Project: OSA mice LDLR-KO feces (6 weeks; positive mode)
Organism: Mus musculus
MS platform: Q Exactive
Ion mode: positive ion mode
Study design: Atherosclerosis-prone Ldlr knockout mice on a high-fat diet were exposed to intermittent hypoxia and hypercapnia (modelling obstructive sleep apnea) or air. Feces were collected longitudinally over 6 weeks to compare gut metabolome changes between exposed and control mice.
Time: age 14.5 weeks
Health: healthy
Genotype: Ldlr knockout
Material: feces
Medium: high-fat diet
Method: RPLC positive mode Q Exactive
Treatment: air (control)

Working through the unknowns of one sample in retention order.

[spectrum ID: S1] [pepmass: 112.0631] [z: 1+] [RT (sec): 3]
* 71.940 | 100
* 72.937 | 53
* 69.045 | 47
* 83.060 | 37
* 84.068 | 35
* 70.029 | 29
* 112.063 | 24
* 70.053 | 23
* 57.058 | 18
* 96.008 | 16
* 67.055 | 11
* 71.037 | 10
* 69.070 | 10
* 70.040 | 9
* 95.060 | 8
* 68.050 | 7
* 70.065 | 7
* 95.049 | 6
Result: Precursor loses CO to 84.068, C2H2O to 70.053. Fragments with one fitting formula: 95.060 C5H7N2+, 83.060 C4H7N2+, 70.065 C4H8N+, 70.029 C3H4NO+, 69.045 C3H5N2+, 68.050 C4H6N+, 67.055 C5H7+. Formula: undetermined. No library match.

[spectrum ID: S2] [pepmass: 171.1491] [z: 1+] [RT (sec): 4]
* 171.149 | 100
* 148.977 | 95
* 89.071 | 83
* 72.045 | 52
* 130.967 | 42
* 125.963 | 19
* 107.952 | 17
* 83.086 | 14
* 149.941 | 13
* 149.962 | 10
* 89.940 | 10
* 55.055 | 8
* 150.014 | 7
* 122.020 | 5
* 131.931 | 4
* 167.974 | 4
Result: Best ion formula, uncertain: C9H19N2O+.

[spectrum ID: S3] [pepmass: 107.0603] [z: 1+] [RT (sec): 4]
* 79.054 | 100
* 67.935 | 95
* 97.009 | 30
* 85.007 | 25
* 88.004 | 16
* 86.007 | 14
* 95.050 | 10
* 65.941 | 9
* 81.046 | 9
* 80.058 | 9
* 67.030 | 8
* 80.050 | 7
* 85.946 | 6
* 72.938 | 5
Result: Best ion formula, uncertain: C6H7N2+. Much of the strong signal is not assigned to this ion.
